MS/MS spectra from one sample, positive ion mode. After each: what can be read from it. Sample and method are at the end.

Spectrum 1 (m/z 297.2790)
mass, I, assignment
57.070, 85, C4H9+
69.070, 100, C5H9+
71.086, 59, C5H11+
81.070, 74, C6H9+
83.086, 95, C6H11+
95.086, 75, C7H11+
97.101, 77, C7H13+
109.101, 44, C8H13+
111.117, 46, C8H15+
121.101, 83, C9H13+
135.117, 85, C10H15+
149.133, 45, C11H17+
247.242, 68, C18H31+
265.253, 44, C18H33O+
-> A weak lead: FA 18:1 methyl ester, C19H36O2, [M+H]+. Observed at 0.0 min.

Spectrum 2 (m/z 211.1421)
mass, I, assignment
80.948, 31, 
82.945, 11, 
108.042, 4, 
109.076, 8, C6H9N2+
110.071, 8, 
123.092, 15, C7H11N2+
124.037, 14, C4H7NNaO2+ from *CCC(N)C(=O)[O-]
142.035, 6, 
152.032, 10, 
152.068, 100, C6H11NNaO2+ from *CCCCC(N)C(=O)[O-]
153.072, 7, 
156.077, 4, 
160.046, 5, 
196.049, 3, 
-> [M+Na]+ of C9H20N2O2, probably Nepsilon,nepsilon,nepsilon-trimethyllysine, C[N+](C)(C)CCCCC(N)C(=O)[O-]. Another ion of the same compound would help confirm this. Observed at 0.2 min.

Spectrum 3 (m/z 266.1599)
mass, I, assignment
84.081, 6, C5H10N+
86.060, 3, C4H8NO+
86.097, 3, C5H12N+
87.044, 3, C4H7O2+
98.060, 3, C5H8NO+
104.107, 48, C5H14NO+
105.110, 2, 
116.071, 3, C5H10NO2+
122.071, 6, 
136.049, 8, 
154.059, 3, 
230.102, 3, 
248.113, 13, 
266.160, 100, C11H24NO6+ precursor
-> Tentatively C[N+](C)(C)CCOC1OC(CO)C(O)C(O)C1O or a related isomer (C11H24NO6, [M]+). Observed at 0.2 min.
Chance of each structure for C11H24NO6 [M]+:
C[N+](C)(C)CCOC1OC(CO)C(O)C(O)C1O: 0.50
none of these: 0.50

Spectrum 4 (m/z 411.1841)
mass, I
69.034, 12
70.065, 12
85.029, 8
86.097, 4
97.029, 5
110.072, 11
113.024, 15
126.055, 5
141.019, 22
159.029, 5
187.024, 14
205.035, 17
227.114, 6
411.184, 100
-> By mass alone: 159.029 C6H7O5+, 141.019 C6H5O4+, 126.055 C6H8NO2+, 113.024 C5H5O3+, 110.072 C5H8N3+, 97.029 C5H5O2+, 86.097 C5H12N+, 85.029 C4H5O2+, 70.065 C4H8N+, 69.034 C4H5O+. Observed at 0.4 min.

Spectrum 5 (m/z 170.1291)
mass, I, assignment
70.065, 11, C4H8N+
72.081, 5, C4H10N+
86.097, 8, C5H12N+
89.071, 4, C3H9N2O+
100.112, 27, C6H14N+
121.084, 12, 
124.076, 4, C7H10NO+
130.967, 5, 
142.147, 12, 
148.977, 6, 
151.087, 4, 
152.071, 5, 
152.119, 9, C8H14N3+
170.129, 100, C8H16N3O+ precursor
-> Ion formula probably C8H16N3O+. Observed at 0.5 min.

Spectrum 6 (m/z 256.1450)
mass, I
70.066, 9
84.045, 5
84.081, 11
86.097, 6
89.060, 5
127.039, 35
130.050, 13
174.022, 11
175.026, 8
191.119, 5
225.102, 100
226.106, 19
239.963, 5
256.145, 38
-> Neutral losses: CH5N to 225.102. By mass alone: 86.097 C5H12N+, 84.081 C5H10N+, 70.066 C4H8N+. Observed at 0.6 min.

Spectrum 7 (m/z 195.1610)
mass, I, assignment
70.066, 100, C4H8N+
71.069, 4, 
81.034, 4, 
84.081, 4, 
89.060, 12, 
98.060, 6, 
109.029, 3, 
112.087, 71, C5H10N3+
113.090, 4, 
121.029, 5, 
136.040, 5, 
136.076, 4, 
178.050, 7, 
195.161, 20, C10H19N4+ precursor
-> Ion formula probably C10H19N4+. Observed at 0.8 min.

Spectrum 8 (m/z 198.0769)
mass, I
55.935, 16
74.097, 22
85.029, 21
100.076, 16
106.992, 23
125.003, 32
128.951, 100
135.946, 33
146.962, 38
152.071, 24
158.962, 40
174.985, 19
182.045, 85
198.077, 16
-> Neutral losses: CH2O2 to 152.071. By mass alone: 152.071 C8H10NO2+, 100.076 C5H10NO+, 85.029 C4H5O2+. Observed at 0.8 min.

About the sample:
Source: Homo sapiens
Instrument: Q Exactive
Preparation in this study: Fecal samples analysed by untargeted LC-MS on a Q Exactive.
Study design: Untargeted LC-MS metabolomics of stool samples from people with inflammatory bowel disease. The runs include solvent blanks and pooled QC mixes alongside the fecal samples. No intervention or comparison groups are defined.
Clinical group: inflammatory bowel disease
Material: feces
Dataset: IBD Stool Samples Metabolomics
